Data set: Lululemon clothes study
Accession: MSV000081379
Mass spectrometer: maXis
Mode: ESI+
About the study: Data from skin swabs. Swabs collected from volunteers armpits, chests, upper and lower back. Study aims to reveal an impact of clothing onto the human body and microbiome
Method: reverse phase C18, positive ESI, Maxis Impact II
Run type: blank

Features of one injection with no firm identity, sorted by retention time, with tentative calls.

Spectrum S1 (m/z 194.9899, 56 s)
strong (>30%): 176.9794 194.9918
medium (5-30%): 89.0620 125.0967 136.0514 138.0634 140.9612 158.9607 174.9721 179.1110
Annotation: Losses from the precursor: H2O to 176.9794. Tentative formulas, best first: C6H4NaO6+ 0.10.

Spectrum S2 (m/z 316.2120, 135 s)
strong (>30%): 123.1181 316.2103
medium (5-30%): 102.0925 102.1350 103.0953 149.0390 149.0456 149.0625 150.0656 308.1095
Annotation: Composition C16H30NO5+; not identified further. A better scan would help confirm this.

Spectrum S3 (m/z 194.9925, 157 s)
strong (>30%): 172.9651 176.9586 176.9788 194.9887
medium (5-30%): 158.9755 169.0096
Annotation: Likely inorganic or metal-containing ion. A better scan would help confirm this. Estimated probability 0.75.

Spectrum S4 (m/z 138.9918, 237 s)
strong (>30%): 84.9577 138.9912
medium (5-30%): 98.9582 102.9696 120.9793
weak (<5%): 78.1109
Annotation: Probably not a sample metabolite as such: calcium adduct ion, CaCH7O5+. Estimated probability 0.79.

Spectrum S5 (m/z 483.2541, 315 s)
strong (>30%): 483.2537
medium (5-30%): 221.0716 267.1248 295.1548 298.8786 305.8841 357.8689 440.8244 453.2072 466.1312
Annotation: Best ion formula, uncertain: C23H40NaO9+. Another ion of the same compound would help confirm this. Some main peaks are unassigned, so the spectrum may be mixed.

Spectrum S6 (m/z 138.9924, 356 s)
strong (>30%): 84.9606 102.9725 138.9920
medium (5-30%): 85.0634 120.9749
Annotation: Probably not a sample metabolite as such: calcium adduct ion, CaCH7O5+. Estimated probability 0.79.

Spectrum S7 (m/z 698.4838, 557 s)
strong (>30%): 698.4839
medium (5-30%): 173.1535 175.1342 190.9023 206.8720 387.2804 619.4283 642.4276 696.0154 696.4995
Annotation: Losses from the precursor: C4H8 to 642.4276.

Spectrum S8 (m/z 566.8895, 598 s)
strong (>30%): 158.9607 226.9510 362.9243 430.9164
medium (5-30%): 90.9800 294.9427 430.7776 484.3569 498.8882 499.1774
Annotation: Likely inorganic or metal-containing ion. A better scan would help confirm this. Estimated probability 0.61.
